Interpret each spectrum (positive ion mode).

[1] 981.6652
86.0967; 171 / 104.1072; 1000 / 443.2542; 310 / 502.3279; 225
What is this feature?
Likely the lipid LPC O-16:1 (C24H50NO6P, [2M+Na]+). This ion alone may not settle the call. Observed at 385 s.

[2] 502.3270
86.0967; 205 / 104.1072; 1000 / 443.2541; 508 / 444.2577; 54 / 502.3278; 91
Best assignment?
Mass differences fit C3H9N to 443.2541. Ion C24H50NNaO6P+, likely [M+Na]+ of C24H50NO6P; structure open. Class: Glycerophospholipids. Observed at 390 s.

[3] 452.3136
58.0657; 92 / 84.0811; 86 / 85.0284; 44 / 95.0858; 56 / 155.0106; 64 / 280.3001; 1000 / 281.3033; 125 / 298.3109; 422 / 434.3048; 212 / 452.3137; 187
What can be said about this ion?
Mass differences fit H2O to 434.3048. Tentatively the lipid LPE O-17:1 (C22H46NO6P, [M+H]+). Observed at 394 s.

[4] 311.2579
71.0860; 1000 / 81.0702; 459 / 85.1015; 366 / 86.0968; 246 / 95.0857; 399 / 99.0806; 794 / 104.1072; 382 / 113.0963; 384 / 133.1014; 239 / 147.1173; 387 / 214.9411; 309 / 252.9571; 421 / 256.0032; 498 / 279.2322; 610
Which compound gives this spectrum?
Mass differences fit CH4O to 279.2322. Fragments with one fitting formula: 113.0963 C7H13O+, 104.1072 C5H14NO+, 99.0806 C6H11O+, 95.0857 C7H11+, 86.0968 C5H12N+, 85.1015 C6H13+, 81.0702 C6H9+, 71.0860 C5H11+. Possible markers: 104.1072 (choline). No formula scored well. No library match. Observed at 389 s.

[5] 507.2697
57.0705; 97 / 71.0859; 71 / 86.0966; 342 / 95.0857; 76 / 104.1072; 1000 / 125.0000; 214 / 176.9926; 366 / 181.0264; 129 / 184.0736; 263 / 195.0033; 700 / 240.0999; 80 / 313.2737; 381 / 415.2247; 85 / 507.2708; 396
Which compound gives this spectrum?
Fragments with one fitting formula: 104.1072 C5H14NO+, 95.0857 C7H11+, 86.0966 C5H12N+, 71.0859 C5H11+, 57.0705 C4H9+. Possible markers: 104.1072 (choline). No formula scored well. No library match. Observed at 396 s.

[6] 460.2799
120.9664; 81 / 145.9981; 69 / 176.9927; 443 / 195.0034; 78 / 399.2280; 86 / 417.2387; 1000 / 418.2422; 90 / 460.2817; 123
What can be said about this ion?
Tentatively the lipid LPE O-16:1 (C21H44NO6P, [M+Na]+). Observed at 381 s.

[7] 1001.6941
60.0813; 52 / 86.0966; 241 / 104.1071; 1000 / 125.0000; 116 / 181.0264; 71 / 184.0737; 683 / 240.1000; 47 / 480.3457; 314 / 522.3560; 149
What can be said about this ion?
Fragments with one fitting formula: 104.1071 C5H14NO+, 86.0966 C5H12N+, 60.0813 C3H10N+. Possible markers: 104.1071 (choline). No formula scored well. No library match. Observed at 384 s.

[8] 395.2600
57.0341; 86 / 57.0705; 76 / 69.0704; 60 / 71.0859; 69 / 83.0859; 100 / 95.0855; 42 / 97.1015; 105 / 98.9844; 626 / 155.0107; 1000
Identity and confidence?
Fragments with one fitting formula: 97.1015 C7H13+, 83.0859 C6H11+, 71.0859 C5H11+, 69.0704 C5H9+, 57.0705 C4H9+, 57.0341 C3H5O+. No formula scored well. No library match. Observed at 382 s.

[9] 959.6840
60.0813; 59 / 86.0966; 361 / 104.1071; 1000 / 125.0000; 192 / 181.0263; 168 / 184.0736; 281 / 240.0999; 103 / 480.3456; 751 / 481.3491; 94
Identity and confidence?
Best ion formula, uncertain: C48H101N2O12P2+. Observed at 385 s.

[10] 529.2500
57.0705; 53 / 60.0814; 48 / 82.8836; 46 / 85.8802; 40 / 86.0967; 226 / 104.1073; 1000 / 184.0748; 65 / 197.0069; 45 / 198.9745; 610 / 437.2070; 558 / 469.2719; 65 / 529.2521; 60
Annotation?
Fragments with one fitting formula: 104.1073 C5H14NO+, 86.0967 C5H12N+, 57.0705 C4H9+. Possible markers: 104.1073 (choline). No formula scored well. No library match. Observed at 397 s.

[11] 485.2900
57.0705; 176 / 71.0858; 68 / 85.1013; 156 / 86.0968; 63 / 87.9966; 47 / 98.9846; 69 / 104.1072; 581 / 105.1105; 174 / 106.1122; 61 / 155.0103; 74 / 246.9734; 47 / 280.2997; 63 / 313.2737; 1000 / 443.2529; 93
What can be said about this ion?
Tentatively the lipid LPG 16:0 (C22H45O9P, [M+H]+). Observed at 399 s.

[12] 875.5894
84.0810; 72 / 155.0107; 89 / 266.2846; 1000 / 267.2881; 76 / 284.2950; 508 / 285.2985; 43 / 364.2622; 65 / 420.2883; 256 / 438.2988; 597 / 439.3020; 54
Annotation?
Best ion formula, uncertain: C42H89N2O12P2+. Observed at 381 s.

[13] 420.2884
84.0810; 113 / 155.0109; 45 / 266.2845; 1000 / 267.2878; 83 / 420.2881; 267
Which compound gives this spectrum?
Tentatively the lipid LPE O-16:1 (C21H44NO6P, [M+H-H2O]+). This ion alone may not settle the call. Observed at 382 s.

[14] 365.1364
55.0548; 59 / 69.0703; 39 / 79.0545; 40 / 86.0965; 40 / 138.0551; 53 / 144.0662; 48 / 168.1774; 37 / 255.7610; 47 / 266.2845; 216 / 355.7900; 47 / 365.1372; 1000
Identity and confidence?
Fragments with one fitting formula: 144.0662 C6H10NO3+, 138.0551 C7H8NO2+, 86.0965 C5H12N+, 79.0545 C6H7+, 69.0703 C5H9+, 55.0548 C4H7+. Possible markers: 86.0965 (leucine or isoleucine immonium). No formula scored well. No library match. Observed at 392 s.

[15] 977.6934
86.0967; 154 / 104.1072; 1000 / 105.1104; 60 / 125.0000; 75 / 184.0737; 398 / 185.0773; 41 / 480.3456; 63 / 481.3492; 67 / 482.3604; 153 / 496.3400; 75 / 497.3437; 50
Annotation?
Fragments with one fitting formula: 104.1072 C5H14NO+, 86.0967 C5H12N+. Possible markers: 104.1072 (choline). No formula scored well. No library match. Observed at 383 s.

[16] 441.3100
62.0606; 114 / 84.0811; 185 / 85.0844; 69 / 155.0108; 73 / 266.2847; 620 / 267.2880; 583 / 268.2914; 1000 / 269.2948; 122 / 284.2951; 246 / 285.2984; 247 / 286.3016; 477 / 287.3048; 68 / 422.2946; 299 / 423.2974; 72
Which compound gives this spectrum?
Fragments with one fitting formula: 84.0811 C5H10N+, 62.0606 C2H8NO+. Possible markers: 84.0811 (lysine or pipecolate immonium). No formula scored well. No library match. Observed at 382 s.

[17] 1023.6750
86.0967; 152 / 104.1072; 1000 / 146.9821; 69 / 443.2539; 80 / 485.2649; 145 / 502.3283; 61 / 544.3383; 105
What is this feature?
Fragments with one fitting formula: 104.1072 C5H14NO+, 86.0967 C5H12N+. Possible markers: 104.1072 (choline). No formula scored well. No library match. Observed at 384 s.

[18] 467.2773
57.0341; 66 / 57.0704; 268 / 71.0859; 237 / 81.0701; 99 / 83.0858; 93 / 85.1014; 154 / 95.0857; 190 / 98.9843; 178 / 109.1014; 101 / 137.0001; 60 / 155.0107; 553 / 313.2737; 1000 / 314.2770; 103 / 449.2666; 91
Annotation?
Best ion formula, uncertain: C22H44O8P+. Class: Glycerophospholipids. Observed at 395 s.

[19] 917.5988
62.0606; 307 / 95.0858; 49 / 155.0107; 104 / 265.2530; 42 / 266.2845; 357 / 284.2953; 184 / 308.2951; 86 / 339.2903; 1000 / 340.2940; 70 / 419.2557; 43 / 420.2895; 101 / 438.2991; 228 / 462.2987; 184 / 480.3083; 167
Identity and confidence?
Best ion formula, uncertain: C44H91N2O13P2+. This ion alone may not settle the call. Observed at 382 s.

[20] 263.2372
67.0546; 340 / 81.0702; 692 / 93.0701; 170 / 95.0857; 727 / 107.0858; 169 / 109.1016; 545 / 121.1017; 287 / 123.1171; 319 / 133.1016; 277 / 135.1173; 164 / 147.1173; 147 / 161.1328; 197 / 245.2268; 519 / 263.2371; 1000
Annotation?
Mass differences fit H2O to 245.2268. Ion formula C18H31O+; adduct and structure open. Class: Fatty Acyls. Observed at 390 s.

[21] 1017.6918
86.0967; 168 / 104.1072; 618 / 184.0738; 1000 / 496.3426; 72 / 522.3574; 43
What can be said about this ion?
Fragments with one fitting formula: 104.1072 C5H14NO+, 86.0967 C5H12N+. Possible markers: 104.1072 (choline). No formula scored well. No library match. Observed at 379 s.

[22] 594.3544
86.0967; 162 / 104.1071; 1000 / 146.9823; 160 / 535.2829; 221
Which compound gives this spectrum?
Mass differences fit C3H9N to 535.2829. Tentatively the lipid LPC 22:4 (C30H54NO7P, [M+Na]+). Observed at 391 s.

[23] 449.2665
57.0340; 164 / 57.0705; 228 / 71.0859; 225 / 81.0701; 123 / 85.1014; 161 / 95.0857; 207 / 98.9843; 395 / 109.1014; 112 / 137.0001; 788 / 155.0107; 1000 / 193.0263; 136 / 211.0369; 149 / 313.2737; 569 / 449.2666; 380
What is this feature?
Ion C22H42O7P+, likely [M+H]+ of C22H41O7P; structure open. This ion alone may not settle the call. Observed at 395 s.

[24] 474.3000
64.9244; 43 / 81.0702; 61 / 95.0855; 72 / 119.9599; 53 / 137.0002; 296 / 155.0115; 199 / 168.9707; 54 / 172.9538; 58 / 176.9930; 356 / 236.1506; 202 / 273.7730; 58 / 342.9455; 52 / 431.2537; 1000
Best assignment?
Fragments with one fitting formula: 95.0855 C7H11+, 81.0702 C6H9+. No formula scored well. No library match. Observed at 400 s.

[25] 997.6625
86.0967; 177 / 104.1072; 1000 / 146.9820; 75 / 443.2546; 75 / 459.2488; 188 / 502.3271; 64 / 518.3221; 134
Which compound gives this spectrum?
Fragments with one fitting formula: 104.1072 C5H14NO+, 86.0967 C5H12N+. Possible markers: 104.1072 (choline), 86.0967 (leucine or isoleucine immonium). No formula scored well. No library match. Observed at 386 s.

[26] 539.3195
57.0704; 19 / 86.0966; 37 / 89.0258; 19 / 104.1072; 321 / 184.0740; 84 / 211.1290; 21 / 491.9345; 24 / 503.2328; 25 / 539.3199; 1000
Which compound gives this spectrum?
Fragments with one fitting formula: 104.1072 C5H14NO+, 86.0966 C5H12N+, 57.0704 C4H9+. Possible markers: 104.1072 (choline). No formula scored well. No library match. Observed at 389 s.

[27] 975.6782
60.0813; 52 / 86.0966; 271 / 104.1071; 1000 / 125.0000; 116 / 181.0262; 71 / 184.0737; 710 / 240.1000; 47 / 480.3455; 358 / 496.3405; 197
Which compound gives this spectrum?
Fragments with one fitting formula: 104.1071 C5H14NO+, 86.0966 C5H12N+, 60.0813 C3H10N+. Possible markers: 104.1071 (choline). No formula scored well. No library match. Observed at 384 s.

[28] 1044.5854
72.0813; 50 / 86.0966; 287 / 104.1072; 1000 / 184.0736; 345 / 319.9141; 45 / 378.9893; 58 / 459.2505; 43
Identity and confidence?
Fragments with one fitting formula: 104.1072 C5H14NO+, 86.0966 C5H12N+, 72.0813 C4H10N+. Possible markers: 104.1072 (choline). No formula scored well. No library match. Observed at 377 s.

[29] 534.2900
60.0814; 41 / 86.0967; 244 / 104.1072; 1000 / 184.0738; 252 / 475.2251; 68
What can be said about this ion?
Fragments with one fitting formula: 104.1072 C5H14NO+, 86.0967 C5H12N+. Possible markers: 104.1072 (choline). No formula scored well. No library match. Observed at 377 s.

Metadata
Organism or sample type: Mus musculus
Mass spectrometer: Q Exactive
Method: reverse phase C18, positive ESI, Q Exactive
Extract: methanol-water (1:1)
Material: stomach
Title: ABX 3D Mouse Plates 1-16
